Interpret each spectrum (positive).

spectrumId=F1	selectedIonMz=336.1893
  m/z:336.1895 | y:100 | ann:precursor
  m/z:334.1801 | y:22
  m/z:333.1737 | y:12
  m/z:328.1707 | y:12
  m/z:325.1670 | y:11
  m/z:319.1234 | y:16
  m/z:303.1241 | y:13
  m/z:298.1400 | y:15
  m/z:292.1431 | y:18
  m/z:290.1880 | y:11
  m/z:280.2023 | y:11
  m/z:279.1871 | y:13
  m/z:254.1810 | y:11
  m/z:249.1289 | y:12
  m/z:242.1163 | y:14 | ann:C15H16NO2+ (C2H10N2O2 lost)
  m/z:224.1168 | y:11 | ann:C14H14N3+
  m/z:223.1043 | y:36 | ann:C11H15N2O3+
  m/z:219.1423 | y:12
  m/z:216.1313 | y:11 | ann:C9H18N3O3+
  m/z:203.0472 | y:12
  m/z:171.1089 | y:41
  m/z:170.0213 | y:11
  m/z:166.0464 | y:12
  m/z:162.0899 | y:25 | ann:C10H12NO+
  m/z:159.0914 | y:25 | ann:C10H11N2+
  m/z:159.0584 | y:12
  m/z:152.0356 | y:19
  m/z:144.0589 | y:11
  m/z:136.0715 | y:16
  m/z:134.0537 | y:14 | ann:C3H8N3O3+
  m/z:130.1040 | y:12
  m/z:120.0789 | y:81 | ann:C8H10N+
  m/z:104.0483 | y:20 | ann:C7H6N+
  m/z:88.0361 | y:11
  m/z:86.0945 | y:93 | ann:C5H12N+
  m/z:84.0785 | y:19
END
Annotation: Best ion formula, uncertain: C17H26N3O4+. Confidence 0.59. Observed at 166 s.
Structure candidates for C17H25N3O4 [M+H]+, most likely first: Leu-Gly-Phe, CC(C)CC(N)C(=O)NCC(=O)NC(Cc1ccccc1)C(=O)O, p=0.21; Gly-Leu-Phe, CC(C)CC(NC(=O)CN)C(=O)NC(Cc1ccccc1)C(=O)O, p=0.06; Leu-Phe-Gly, CC(C)CC(N)C(=O)NC(Cc1ccccc1)C(=O)NCC(=O)O, p=0.05; Ile-Gly-Phe, CCC(C)C(N)C(=O)NCC(=O)NC(Cc1ccccc1)C(=O)O, p=0.04; not listed, p=0.64

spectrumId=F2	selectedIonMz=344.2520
  m/z:344.2520 | y:40 | ann:precursor
  m/z:342.2343 | y:10
  m/z:342.1971 | y:6
  m/z:342.1623 | y:6
  m/z:315.1650 | y:3
  m/z:245.1812 | y:4
  m/z:233.1477 | y:11 | ann:C10H21N2O4+
  m/z:232.1708 | y:3
  m/z:231.1686 | y:36 | ann:C11H23N2O3+
  m/z:230.1598 | y:7
  m/z:229.1567 | y:12 | ann:C16H21O+
  m/z:228.1754 | y:18
  m/z:227.1730 | y:100 | ann:C12H23N2O2+
  m/z:215.1357 | y:16 | ann:C10H19N2O3+
  m/z:214.1592 | y:3
  m/z:213.1576 | y:20 | ann:C11H21N2O2+
  m/z:200.1832 | y:6
  m/z:199.1791 | y:43 | ann:C11H23N2O+
  m/z:187.1403 | y:15
  m/z:186.0816 | y:4
  m/z:185.1639 | y:8 | ann:C10H21N2O+
  m/z:185.1336 | y:4
  m/z:183.1461 | y:5
  m/z:147.1084 | y:5
  m/z:132.0980 | y:5
  m/z:129.0989 | y:3
  m/z:87.0978 | y:6
  m/z:86.0958 | y:95 | ann:C5H12N+
END
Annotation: Tentatively Leu-Ile-Val, CCC(C)C(NC(=O)C(N)CC(C)C)C(=O)NC(C(=O)O)C(C)C or a related isomer (C17H33N3O4, [M+H]+). Confidence 0.51. Observed at 164 s.

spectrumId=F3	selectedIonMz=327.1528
  m/z:327.1564 | y:47
  m/z:325.1901 | y:15
  m/z:322.1639 | y:18
  m/z:318.1533 | y:12
  m/z:311.1499 | y:14
  m/z:311.1299 | y:11
  m/z:310.1267 | y:14 | ann:C15H20NO6+ (NH3 lost)
  m/z:298.1222 | y:9
  m/z:292.1147 | y:95 | ann:C15H18NO5+ (H2O + NH3 lost)
  m/z:291.1277 | y:9
  m/z:274.1089 | y:24
  m/z:268.1256 | y:13
  m/z:267.1339 | y:62
  m/z:253.1306 | y:9
  m/z:251.1703 | y:34
  m/z:251.1061 | y:19
  m/z:250.1040 | y:100 | ann:C13H16NO4+ (C2H7NO2 lost)
  m/z:249.1211 | y:29 | ann:C13H17N2O3+ (C2H6O3 lost)
  m/z:247.7887 | y:9
  m/z:236.0849 | y:9
  m/z:234.1112 | y:15 | ann:C13H16NO3+ (C2H7NO3 lost)
  m/z:232.0994 | y:12
  m/z:224.1233 | y:19
  m/z:222.1101 | y:21 | ann:C12H16NO3+
  m/z:218.1237 | y:10
  m/z:211.1056 | y:9 | ann:C10H15N2O3+
  m/z:199.1725 | y:10
  m/z:185.1590 | y:14
  m/z:166.0432 | y:11
  m/z:143.1154 | y:10
  m/z:136.0741 | y:13 | ann:C8H10NO+
  m/z:136.0582 | y:11 | ann:C4H10NO4+
  m/z:120.0802 | y:15 | ann:C8H10N+
  m/z:118.0782 | y:9
  m/z:116.0706 | y:9 | ann:C5H10NO2+
  m/z:86.0938 | y:27
END
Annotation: Best ion formula, uncertain: C15H23N2O6+. Confidence 0.68. Observed at 170 s.

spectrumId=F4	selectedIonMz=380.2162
  m/z:380.2140 | y:60 | ann:precursor
  m/z:378.6653 | y:30
  m/z:378.1962 | y:22
  m/z:347.1266 | y:17
  m/z:335.1055 | y:14
  m/z:325.1667 | y:19
  m/z:283.1682 | y:17
  m/z:279.1654 | y:14
  m/z:267.1376 | y:26 | ann:C18H19O2+
  m/z:260.1030 | y:20 | ann:C15H16O4+•
  m/z:256.0722 | y:13
  m/z:244.1632 | y:22 | ann:C11H22N3O3+
  m/z:242.1505 | y:14 | ann:C16H20NO+
  m/z:236.0888 | y:18 | ann:C12H14NO4+
  m/z:233.1645 | y:17 | ann:C14H21N2O+
  m/z:225.1235 | y:21
  m/z:221.1224 | y:26
  m/z:215.1384 | y:100 | ann:C10H19N2O3+
  m/z:191.1041 | y:13 | ann:C12H15O2+
  m/z:188.1493 | y:16
  m/z:187.1432 | y:92 | ann:C9H19N2O2+
  m/z:185.1273 | y:13 | ann:C9H17N2O2+
  m/z:166.0872 | y:45
  m/z:160.0946 | y:16 | ann:C7H14NO3+
  m/z:157.1066 | y:14
  m/z:152.0616 | y:18 | ann:C12H8+•
  m/z:148.0907 | y:13
  m/z:143.1097 | y:13
  m/z:142.0635 | y:19 | ann:C10H8N+
  m/z:140.0832 | y:18
  m/z:130.0840 | y:17 | ann:C6H12NO2+
  m/z:130.0627 | y:18
  m/z:120.0805 | y:77 | ann:C8H10N+
  m/z:110.0698 | y:16 | ann:C5H8N3+
  m/z:104.0498 | y:18
  m/z:86.0958 | y:55 | ann:C5H12N+
END
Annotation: Ion C19H30N3O5+, likely [M+H]+ of C19H29N3O5; structure open. This scan alone may not settle the call. Confidence 0.91. Observed at 169 s.

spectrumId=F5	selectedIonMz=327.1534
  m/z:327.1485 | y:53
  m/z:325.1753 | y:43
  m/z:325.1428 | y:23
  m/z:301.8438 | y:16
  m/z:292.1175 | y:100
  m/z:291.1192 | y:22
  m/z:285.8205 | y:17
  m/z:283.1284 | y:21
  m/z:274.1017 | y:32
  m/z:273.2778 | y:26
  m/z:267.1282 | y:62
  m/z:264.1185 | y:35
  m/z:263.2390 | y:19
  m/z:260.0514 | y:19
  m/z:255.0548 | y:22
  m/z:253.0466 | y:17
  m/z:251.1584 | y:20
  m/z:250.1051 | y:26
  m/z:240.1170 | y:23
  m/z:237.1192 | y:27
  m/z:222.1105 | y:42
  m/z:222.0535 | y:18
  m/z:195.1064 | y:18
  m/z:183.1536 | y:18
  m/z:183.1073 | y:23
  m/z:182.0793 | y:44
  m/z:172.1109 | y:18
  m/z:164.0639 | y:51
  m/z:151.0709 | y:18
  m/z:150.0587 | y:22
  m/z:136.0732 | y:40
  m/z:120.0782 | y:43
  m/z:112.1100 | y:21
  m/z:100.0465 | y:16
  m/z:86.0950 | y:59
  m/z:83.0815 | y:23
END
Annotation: Small ions: 172.1109 C12H14N+, 112.1100 C7H14N+, 86.0950 C5H12N+. Observed at 167 s.

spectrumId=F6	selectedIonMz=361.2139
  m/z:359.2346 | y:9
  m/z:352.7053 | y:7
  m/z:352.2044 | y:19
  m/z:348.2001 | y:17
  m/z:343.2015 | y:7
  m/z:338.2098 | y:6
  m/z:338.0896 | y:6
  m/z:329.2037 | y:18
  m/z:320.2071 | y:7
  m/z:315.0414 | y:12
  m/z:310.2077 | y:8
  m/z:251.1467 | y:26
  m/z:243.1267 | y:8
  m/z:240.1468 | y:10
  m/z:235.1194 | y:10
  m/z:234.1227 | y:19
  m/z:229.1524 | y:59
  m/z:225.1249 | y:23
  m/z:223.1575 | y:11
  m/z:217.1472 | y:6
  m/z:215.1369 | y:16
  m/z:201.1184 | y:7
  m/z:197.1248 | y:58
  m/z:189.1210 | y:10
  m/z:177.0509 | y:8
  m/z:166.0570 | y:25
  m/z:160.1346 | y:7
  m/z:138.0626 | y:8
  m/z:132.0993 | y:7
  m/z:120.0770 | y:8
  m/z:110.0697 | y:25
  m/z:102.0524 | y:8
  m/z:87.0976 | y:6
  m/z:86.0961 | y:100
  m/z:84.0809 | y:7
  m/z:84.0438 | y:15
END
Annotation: Small ions: 110.0697 C5H8N3+, 86.0961 C5H12N+, 84.0809 C5H10N+, 84.0438 C4H6NO+. Observed at 172 s.

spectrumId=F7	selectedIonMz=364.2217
  m/z:362.7060 | y:10
  m/z:362.1592 | y:14
  m/z:354.7211 | y:8
  m/z:352.1682 | y:8
  m/z:314.1447 | y:9
  m/z:310.8015 | y:11
  m/z:286.1100 | y:9
  m/z:277.1557 | y:10 | ann:C18H19N3+•
  m/z:276.1405 | y:8
  m/z:260.1874 | y:11 | ann:C16H24N2O+•
  m/z:258.1272 | y:10
  m/z:253.0959 | y:10
  m/z:247.1385 | y:34
  m/z:242.1851 | y:16 | ann:C12H24N3O2+
  m/z:233.1719 | y:13 | ann:C12H25O4+
  m/z:231.1205 | y:9
  m/z:219.1465 | y:49 | ann:C13H19N2O+
  m/z:217.1504 | y:19
  m/z:205.0927 | y:9
  m/z:201.1186 | y:21
  m/z:185.1658 | y:12
  m/z:182.0834 | y:16 | ann:C12H10N2+•
  m/z:175.1098 | y:11 | ann:C12H15O+
  m/z:173.1266 | y:26 | ann:C8H17N2O2+
  m/z:166.0822 | y:16
  m/z:165.0560 | y:9
  m/z:159.0888 | y:11
  m/z:143.0865 | y:8
  m/z:129.1009 | y:16 | ann:C6H13N2O+
  m/z:128.1084 | y:10
  m/z:121.0791 | y:9
  m/z:120.0788 | y:100 | ann:C8H10N+
  m/z:119.0450 | y:11 | ann:C3H7N2O3+
  m/z:116.0719 | y:9
  m/z:110.0692 | y:11 | ann:C5H8N3+
  m/z:86.0956 | y:39 | ann:C5H12N+
END
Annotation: Ion C19H30N3O4+, likely [M+H]+ of C19H29N3O4; structure open. Confidence 0.82. Observed at 170 s.
Structure candidates for C19H29N3O4 [M+H]+, most likely first: Phe-Val-Val, CC(C)C(NC(=O)C(NC(=O)C(N)Cc1ccccc1)C(C)C)C(=O)O, p=0.36; Val-Phe-Val, CC(C)C(N)C(=O)NC(Cc1ccccc1)C(=O)NC(C(=O)O)C(C)C, p=0.12; not listed, p=0.52

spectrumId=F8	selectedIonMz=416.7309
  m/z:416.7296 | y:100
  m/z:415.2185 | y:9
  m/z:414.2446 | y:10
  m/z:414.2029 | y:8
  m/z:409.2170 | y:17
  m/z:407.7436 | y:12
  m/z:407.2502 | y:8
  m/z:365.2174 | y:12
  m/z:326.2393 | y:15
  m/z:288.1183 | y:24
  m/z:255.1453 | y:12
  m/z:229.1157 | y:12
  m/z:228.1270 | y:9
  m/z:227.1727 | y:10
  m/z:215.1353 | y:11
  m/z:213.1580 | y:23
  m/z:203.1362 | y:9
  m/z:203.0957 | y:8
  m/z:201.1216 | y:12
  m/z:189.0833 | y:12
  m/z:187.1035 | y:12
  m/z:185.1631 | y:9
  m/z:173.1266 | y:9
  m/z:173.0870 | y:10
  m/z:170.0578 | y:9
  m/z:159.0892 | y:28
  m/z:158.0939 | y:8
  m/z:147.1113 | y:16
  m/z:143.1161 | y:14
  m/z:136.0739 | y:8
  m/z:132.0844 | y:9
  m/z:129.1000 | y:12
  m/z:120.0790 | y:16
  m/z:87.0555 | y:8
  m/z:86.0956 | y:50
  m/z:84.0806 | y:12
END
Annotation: Small ions: 147.1113 C6H15N2O2+, 87.0555 C3H7N2O+, 86.0956 C5H12N+, 84.0806 C5H10N+. Observed at 164 s.

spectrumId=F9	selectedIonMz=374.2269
  m/z:374.2266 | y:39 | ann:precursor
  m/z:372.2446 | y:18
  m/z:371.7469 | y:13
  m/z:356.2206 | y:15
  m/z:355.2295 | y:25
  m/z:328.1217 | y:9
  m/z:270.1819 | y:10
  m/z:261.1534 | y:22
  m/z:245.1842 | y:15 | ann:C12H25N2O3+
  m/z:244.1322 | y:14 | ann:C15H18NO2+
  m/z:243.1327 | y:77 | ann:C11H19N2O4+
  m/z:242.1495 | y:21
  m/z:233.1629 | y:15 | ann:C14H21N2O+
  m/z:227.1724 | y:18 | ann:C12H23N2O2+
  m/z:217.1248 | y:9
  m/z:216.1464 | y:9
  m/z:215.1342 | y:27
  m/z:213.1549 | y:9
  m/z:201.1223 | y:17 | ann:C9H17N2O3+
  m/z:200.1811 | y:12
  m/z:199.1783 | y:46 | ann:C11H23N2O+
  m/z:197.1249 | y:16
  m/z:189.1212 | y:22 | ann:C8H17N2O3+
  m/z:185.1575 | y:9
  m/z:185.1264 | y:33 | ann:C9H17N2O2+
  m/z:175.1185 | y:17
  m/z:158.1364 | y:13
  m/z:158.0912 | y:11 | ann:C6H12N3O2+
  m/z:157.1324 | y:36 | ann:C8H17N2O+
  m/z:143.1156 | y:14 | ann:C7H15N2O+
  m/z:132.1020 | y:26
  m/z:129.0982 | y:8
  m/z:120.0802 | y:21 | ann:C8H10N+
  m/z:116.0686 | y:34 | ann:C5H10NO2+
  m/z:87.0994 | y:12
  m/z:86.0956 | y:100 | ann:C5H12N+
END
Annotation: Best ion formula, uncertain: C17H32N3O6+. Confidence 0.51. Observed at 166 s.

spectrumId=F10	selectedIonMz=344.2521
  m/z:344.2529 | y:30 | ann:precursor
  m/z:342.2396 | y:5
  m/z:245.1831 | y:7 | ann:C12H25N2O3+ (C5H9NO lost)
  m/z:231.1684 | y:7 | ann:C11H23N2O3+
  m/z:227.1720 | y:6 | ann:C12H23N2O2+
  m/z:214.1584 | y:14
  m/z:213.1575 | y:100 | ann:C11H21N2O2+
  m/z:199.1796 | y:5 | ann:C11H23N2O+
  m/z:185.1622 | y:41 | ann:C10H21N2O+
  m/z:132.0983 | y:5
  m/z:129.1000 | y:3
  m/z:86.0956 | y:28 | ann:C5H12N+
END
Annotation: Tentatively Ile-Val-Leu, CCC(C)C(N)C(=O)NC(C(=O)NC(CC(C)C)C(=O)O)C(C)C or a related isomer (C17H33N3O4, [M+H]+). Class: Polypeptides. Confidence 0.51. Observed at 171 s.

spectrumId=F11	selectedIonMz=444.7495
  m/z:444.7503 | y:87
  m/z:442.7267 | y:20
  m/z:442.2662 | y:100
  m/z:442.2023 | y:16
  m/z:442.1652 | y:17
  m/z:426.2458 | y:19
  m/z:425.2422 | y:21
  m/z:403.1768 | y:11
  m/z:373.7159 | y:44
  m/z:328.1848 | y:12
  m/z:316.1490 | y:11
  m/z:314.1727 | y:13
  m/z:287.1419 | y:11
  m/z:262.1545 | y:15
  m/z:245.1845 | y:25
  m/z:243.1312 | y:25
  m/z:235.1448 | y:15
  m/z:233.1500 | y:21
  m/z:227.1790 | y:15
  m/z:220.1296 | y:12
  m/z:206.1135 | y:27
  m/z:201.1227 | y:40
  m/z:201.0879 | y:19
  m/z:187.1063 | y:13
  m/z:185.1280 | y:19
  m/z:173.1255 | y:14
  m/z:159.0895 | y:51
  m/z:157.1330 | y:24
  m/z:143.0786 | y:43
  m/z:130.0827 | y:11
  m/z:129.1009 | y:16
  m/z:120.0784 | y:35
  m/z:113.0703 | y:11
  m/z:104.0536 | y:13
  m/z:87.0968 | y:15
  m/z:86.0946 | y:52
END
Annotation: Small ions: 157.1330 C8H17N2O+, 113.0703 C5H9N2O+, 86.0946 C5H12N+. Observed at 168 s.

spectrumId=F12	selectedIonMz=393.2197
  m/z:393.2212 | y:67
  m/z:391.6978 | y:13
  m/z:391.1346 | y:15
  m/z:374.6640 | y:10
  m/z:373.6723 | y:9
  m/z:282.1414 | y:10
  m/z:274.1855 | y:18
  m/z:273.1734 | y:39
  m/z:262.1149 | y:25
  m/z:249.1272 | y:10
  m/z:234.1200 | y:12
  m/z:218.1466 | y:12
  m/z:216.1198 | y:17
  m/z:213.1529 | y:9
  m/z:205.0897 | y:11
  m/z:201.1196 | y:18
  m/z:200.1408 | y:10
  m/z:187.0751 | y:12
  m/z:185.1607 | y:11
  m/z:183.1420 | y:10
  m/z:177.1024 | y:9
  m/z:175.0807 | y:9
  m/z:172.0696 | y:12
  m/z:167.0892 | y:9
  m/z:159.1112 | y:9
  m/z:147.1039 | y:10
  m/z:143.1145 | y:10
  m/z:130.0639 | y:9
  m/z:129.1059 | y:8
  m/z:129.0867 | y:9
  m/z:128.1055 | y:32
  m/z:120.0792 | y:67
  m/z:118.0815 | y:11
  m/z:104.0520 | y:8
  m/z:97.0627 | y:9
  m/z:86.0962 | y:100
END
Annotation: Small ions: 172.0696 C6H10N3O3+, 130.0639 C9H8N+, 120.0792 C8H10N+, 86.0962 C5H12N+. Observed at 166 s.

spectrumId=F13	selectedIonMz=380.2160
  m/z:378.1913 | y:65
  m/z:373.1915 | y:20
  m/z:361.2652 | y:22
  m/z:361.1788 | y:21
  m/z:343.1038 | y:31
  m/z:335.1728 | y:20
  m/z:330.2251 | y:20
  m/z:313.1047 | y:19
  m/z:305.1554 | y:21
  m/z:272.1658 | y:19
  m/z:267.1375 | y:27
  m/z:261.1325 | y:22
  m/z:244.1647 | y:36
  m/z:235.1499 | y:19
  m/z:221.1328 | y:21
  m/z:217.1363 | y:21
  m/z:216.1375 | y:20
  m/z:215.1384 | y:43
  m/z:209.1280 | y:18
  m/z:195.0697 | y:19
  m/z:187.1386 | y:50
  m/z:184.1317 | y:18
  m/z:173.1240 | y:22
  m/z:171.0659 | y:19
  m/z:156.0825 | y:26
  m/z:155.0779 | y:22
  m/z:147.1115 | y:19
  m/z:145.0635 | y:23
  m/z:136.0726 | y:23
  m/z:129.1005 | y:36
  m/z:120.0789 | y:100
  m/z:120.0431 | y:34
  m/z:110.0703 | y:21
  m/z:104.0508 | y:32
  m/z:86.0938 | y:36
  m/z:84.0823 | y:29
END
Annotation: Best ion formula, uncertain: C19H30N3O5+. Observed at 170 s.

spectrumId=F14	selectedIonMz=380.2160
  m/z:380.2176 | y:42 | ann:precursor
  m/z:378.7038 | y:13
  m/z:378.6536 | y:10
  m/z:378.2429 | y:11
  m/z:378.2070 | y:8
  m/z:378.1669 | y:18
  m/z:374.6860 | y:9
  m/z:372.7029 | y:10
  m/z:370.1954 | y:9
  m/z:359.2212 | y:13
  m/z:342.8751 | y:9
  m/z:338.2202 | y:9
  m/z:298.3266 | y:10
  m/z:268.1374 | y:11
  m/z:261.1566 | y:8 | ann:C15H21N2O2+
  m/z:260.1059 | y:10
  m/z:249.1313 | y:18
  m/z:221.1281 | y:19 | ann:C12H17N2O2+
  m/z:216.1373 | y:18 | ann:C14H18NO+
  m/z:215.1378 | y:100 | ann:C10H19N2O3+
  m/z:199.1768 | y:11
  m/z:188.1444 | y:12
  m/z:188.0722 | y:11
  m/z:187.1424 | y:74 | ann:C9H19N2O2+
  m/z:172.1194 | y:8
  m/z:162.0867 | y:12 | ann:C5H12N3O3+
  m/z:159.0894 | y:10 | ann:C10H11N2+
  m/z:147.1127 | y:11
  m/z:143.1153 | y:12
  m/z:142.1221 | y:16 | ann:C8H16NO+
  m/z:129.0645 | y:10 | ann:C5H9N2O2+
  m/z:123.0409 | y:14 | ann:C5H5N3O+•
  m/z:120.0792 | y:21 | ann:C8H10N+
  m/z:104.0521 | y:40
  m/z:87.0987 | y:9
  m/z:86.0958 | y:44 | ann:C5H12N+
END
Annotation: Ion C19H30N3O5+, likely [M+H]+ of C19H29N3O5; structure open. This scan alone may not settle the call. Confidence 0.91. Observed at 168 s.

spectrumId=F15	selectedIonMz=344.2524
  m/z:344.2486 | y:44 | ann:precursor
  m/z:342.6660 | y:4
  m/z:342.2354 | y:45
  m/z:342.1497 | y:6
  m/z:245.1812 | y:12
  m/z:230.1580 | y:7
  m/z:229.1520 | y:33 | ann:C11H21N2O3+
  m/z:228.1733 | y:4
  m/z:227.1745 | y:15 | ann:C12H23N2O2+
  m/z:214.1582 | y:11
  m/z:213.1562 | y:100
  m/z:211.1404 | y:9
  m/z:199.1782 | y:9 | ann:C11H23N2O+
  m/z:186.1665 | y:13
  m/z:185.1630 | y:76 | ann:C10H21N2O+
  m/z:185.1278 | y:5 | ann:C9H17N2O2+
  m/z:183.1498 | y:3
  m/z:132.1000 | y:12 | ann:C6H14NO2+
  m/z:129.1016 | y:3
  m/z:86.0958 | y:53 | ann:C5H12N+
END
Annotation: Ion C17H34N3O4+, likely [M+H]+ of C17H33N3O4; structure open. Confidence 0.99. Observed at 166 s.

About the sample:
Organism: Mus musculus
Instrument: maXis
Extract: ethanol-water (9:1)
Method: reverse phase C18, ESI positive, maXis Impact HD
Material: feces
Treatment: normal chow diet
Strain: C57Bl/6
Time: 11 months
Health: NASH,lean, adenomas
Antibiotics: none
Genotype: wild type
Title: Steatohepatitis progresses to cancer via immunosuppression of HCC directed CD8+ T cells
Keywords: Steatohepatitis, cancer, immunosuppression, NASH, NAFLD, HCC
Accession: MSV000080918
